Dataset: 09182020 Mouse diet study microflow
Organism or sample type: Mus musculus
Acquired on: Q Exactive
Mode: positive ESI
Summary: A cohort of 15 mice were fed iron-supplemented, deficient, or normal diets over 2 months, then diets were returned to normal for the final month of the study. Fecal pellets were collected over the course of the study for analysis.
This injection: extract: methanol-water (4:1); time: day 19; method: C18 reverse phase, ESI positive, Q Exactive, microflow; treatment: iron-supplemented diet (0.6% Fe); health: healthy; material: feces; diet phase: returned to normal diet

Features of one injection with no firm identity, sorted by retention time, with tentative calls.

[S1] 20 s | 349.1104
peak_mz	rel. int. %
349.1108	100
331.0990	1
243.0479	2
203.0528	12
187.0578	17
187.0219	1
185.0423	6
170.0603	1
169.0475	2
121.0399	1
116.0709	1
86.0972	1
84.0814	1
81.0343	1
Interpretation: Likely formula C12H22O10 ([M+Na]+, ion C12H22NaO10+).
Annotated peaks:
- m/z 81.0343 C5H5O+
- m/z 169.0475 C6H10NaO4+
- m/z 185.0423 C6H10NaO5+
- m/z 187.0219 C5H8NaO6+
- m/z 187.0578 C6H12NaO5+
- m/z 203.0528 C6H12NaO6+
- m/z 243.0479 C8H12NaO7+
- m/z 349.1108 precursor
Structure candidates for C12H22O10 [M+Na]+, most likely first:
- OCC1OC(OC2(CO)OC(CO)C(O)C2O)CC(O)C1O, p=0.06
- OCC1OC(OC2(CO)OC(CO)C(O)C2O)C(O)CC1O, p=0.05
- CC1OC(OC2(CO)OC(CO)C(O)C2O)C(O)C(O)C1O, p=0.05
- OCC1CC(O)C(O)C(OC2(CO)OC(CO)C(O)C2O)O1, p=0.04
- other, p=0.80

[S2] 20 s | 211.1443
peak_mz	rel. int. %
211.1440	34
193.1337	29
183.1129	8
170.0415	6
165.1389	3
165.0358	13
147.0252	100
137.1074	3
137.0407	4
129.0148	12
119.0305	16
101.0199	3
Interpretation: Composition C11H19N2O2+; not identified further. A better scan would help confirm this. Some main peaks are unassigned, so the spectrum may be mixed.

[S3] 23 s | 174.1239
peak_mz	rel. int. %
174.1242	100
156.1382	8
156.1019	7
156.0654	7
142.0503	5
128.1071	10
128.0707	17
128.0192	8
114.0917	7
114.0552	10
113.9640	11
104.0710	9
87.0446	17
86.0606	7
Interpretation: Ion formula probably C7H16N3O2+.
Annotated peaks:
- m/z 86.0606 C4H8NO+ (loss of C3H8N2O)
- m/z 87.0446 C4H7O2+ (loss of C3H9N3)
- m/z 104.0710 C4H10NO2+ (loss of C3H6N2)
- m/z 114.0552 C5H8NO2+ (loss of C2H8N2)
- m/z 114.0917 C6H12NO+ (loss of CH4N2O)
- m/z 128.0707 C6H10NO2+ (loss of CH6N2)
- m/z 174.1242 precursor
Structure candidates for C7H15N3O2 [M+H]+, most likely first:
- CN=C(NC)NCCCC(=O)O (in silico), p=0.17
- other, p=0.83

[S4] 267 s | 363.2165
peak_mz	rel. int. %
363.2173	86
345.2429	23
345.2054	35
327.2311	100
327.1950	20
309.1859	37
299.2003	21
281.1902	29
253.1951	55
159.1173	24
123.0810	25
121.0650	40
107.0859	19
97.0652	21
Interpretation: Likely formula C21H30O5 ([M+H]+, ion C21H31O5+).
Annotated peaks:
- m/z 97.0652 C6H9O+
- m/z 107.0859 C8H11+
- m/z 121.0650 C8H9O+
- m/z 123.0810 C8H11O+
- m/z 159.1173 C12H15+
- m/z 253.1951 C19H25+
- m/z 281.1902 C20H25O+ (loss of CH6O4)
- m/z 299.2003 C20H27O2+ (loss of CH2O2 + H2O)
- m/z 309.1859 C21H25O2+ (loss of 3 H2O)
- m/z 363.2173 precursor
Structure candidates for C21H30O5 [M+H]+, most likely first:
- CC12CCC(=O)C=C1CCC1C2C(O)CC2(C)C(C(O)C(=O)O)CCC12, p=0.07
- Hydrocortisone, CC12CCC(=O)C=C1CCC1C2C(O)CC2(C)C1CCC2(O)C(=O)CO, p=0.06
- CC12CCC(=O)C=C1CCC1C2C(O)CC2(C=O)C(C(O)CO)CCC12, p=0.04
- other, p=0.83

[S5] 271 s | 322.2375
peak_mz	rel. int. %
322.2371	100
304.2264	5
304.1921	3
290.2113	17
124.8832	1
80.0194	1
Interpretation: Likely formula C19H31NO3 ([M+H]+, ion C19H32NO3+).
Annotated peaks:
- m/z 290.2113 C18H28NO2+ (loss of CH4O)
- m/z 322.2371 precursor
Structure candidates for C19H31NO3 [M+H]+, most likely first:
- CCCCCCCCC1CCCc2[nH]c(CO)c(OC)c(=O)c21, p=0.12
- methyl 12-(4-hydroxyanilino)dodecanoate, COC(=O)CCCCCCCCCCCNc1ccc(O)cc1, p=0.11
- Penicolinate D, COC(=O)c1ccc(CCCCCCCCCCC(C)O)cn1, p=0.05
- other, p=0.72

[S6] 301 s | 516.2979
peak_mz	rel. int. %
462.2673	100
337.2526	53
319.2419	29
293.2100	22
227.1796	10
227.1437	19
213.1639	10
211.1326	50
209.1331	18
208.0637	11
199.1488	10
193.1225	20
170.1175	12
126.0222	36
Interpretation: [M+H]+ of C26H45NO7S; a weak lead is Taurocholic acid, CC(CCC(=O)NCCS(=O)(=O)O)C1CCC2C3C(O)CC4CC(O)CCC4(C)C3CC(O)C12C or something close to it. Class: Steroids and steroid derivatives.
Annotated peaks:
- m/z 126.0222 C2H8NO3S+
- m/z 170.1175 C9H16NO2+
- m/z 193.1225 C12H17O2+
- m/z 199.1488 C15H19+
- m/z 208.0637 C7H14NO4S+
- m/z 209.1331 C16H17+
- m/z 211.1326 C12H19O3+
- m/z 213.1639 C16H21+
- m/z 227.1437 C16H19O+
- m/z 227.1796 C17H23+
- m/z 319.2419 C24H31+
- m/z 337.2526 C24H33O+
- m/z 462.2673 C26H40NO4S+ (loss of 3 H2O)
Structure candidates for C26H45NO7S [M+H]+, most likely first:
- Taurocholic acid, CC(CCC(=O)NCCS(=O)(=O)O)C1CCC2C3C(O)CC4CC(O)CCC4(C)C3CC(O)C12C, p=0.22
- CC(CCC(=O)NCCS(=O)(=O)O)C1CCC2C3(O)CCC4CC(O)CCC4(C)C3CC(O)C12C, p=0.05
- other, p=0.73

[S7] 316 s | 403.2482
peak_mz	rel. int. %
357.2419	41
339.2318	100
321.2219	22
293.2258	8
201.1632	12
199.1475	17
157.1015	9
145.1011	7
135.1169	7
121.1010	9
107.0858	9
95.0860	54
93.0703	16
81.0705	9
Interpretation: Likely formula C24H34O5 ([M+H]+, ion C24H35O5+).
Annotated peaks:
- m/z 81.0705 C6H9+
- m/z 93.0703 C7H9+
- m/z 95.0860 C7H11+
- m/z 107.0858 C8H11+
- m/z 145.1011 C11H13+
- m/z 157.1015 C12H13+
- m/z 321.2219 C23H29O+ (loss of CH6O4)
- m/z 339.2318 C23H31O2+ (loss of CH2O2 + H2O)

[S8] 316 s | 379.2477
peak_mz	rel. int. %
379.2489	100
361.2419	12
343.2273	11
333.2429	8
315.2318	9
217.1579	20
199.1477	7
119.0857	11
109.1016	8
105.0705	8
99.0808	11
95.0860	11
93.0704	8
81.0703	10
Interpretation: Composition C22H35O5+; not identified further.
Annotated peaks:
- m/z 81.0703 C6H9+
- m/z 93.0704 C7H9+
- m/z 95.0860 C7H11+
- m/z 99.0808 C6H11O+
- m/z 105.0705 C8H9+
- m/z 109.1016 C8H13+
- m/z 119.0857 C9H11+
- m/z 199.1477 C15H19+
- m/z 315.2318 C21H31O2+ (loss of CH2O2 + H2O)
- m/z 333.2429 C21H33O3+ (loss of CH2O2)
- m/z 343.2273 C22H31O3+ (loss of 2 H2O)
- m/z 379.2489 precursor
Structure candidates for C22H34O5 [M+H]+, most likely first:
- O=C(O)CCCC(O)C(O)C=CC=CC=CC=CC1(O)CCCCCCC1, p=0.10
- other, p=0.90

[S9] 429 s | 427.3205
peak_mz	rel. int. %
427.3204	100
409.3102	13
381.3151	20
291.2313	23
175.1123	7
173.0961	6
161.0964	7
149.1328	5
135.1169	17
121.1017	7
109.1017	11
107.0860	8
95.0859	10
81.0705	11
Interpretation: Composition C28H43O3+; not identified further. Class: Steroids and steroid derivatives.
Annotated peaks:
- m/z 81.0705 C6H9+
- m/z 95.0859 C7H11+
- m/z 107.0860 C8H11+
- m/z 109.1017 C8H13+
- m/z 149.1328 C11H17+
- m/z 161.0964 C11H13O+
- m/z 173.0961 C12H13O+
- m/z 175.1123 C12H15O+
- m/z 381.3151 C27H41O+ (loss of CH2O2)
- m/z 409.3102 C28H41O2+ (loss of H2O)
- m/z 427.3204 precursor
